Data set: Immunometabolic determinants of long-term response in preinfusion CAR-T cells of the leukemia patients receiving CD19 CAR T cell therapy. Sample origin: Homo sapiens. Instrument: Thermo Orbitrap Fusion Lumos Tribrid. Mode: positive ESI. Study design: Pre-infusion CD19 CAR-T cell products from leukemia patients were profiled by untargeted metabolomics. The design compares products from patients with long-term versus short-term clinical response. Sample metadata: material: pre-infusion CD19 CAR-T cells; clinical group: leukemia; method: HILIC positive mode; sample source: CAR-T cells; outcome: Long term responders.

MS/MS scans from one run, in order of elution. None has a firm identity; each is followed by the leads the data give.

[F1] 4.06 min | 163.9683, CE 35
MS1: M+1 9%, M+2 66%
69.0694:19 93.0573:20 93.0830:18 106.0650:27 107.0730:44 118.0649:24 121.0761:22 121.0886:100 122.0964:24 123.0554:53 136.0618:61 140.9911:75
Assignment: No annotation.

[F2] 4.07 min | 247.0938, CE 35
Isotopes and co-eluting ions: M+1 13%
136.0619:100[C5H6N5+ (C5H5NO2 lost)] 247.0946:16[precursor]
Assignment: Best ion formula, uncertain: C10H11N6O2+.

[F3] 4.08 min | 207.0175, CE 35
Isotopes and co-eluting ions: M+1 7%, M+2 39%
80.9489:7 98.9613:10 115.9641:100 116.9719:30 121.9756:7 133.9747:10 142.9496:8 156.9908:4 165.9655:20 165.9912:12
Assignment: Reads as inorganic or metal-containing ion.
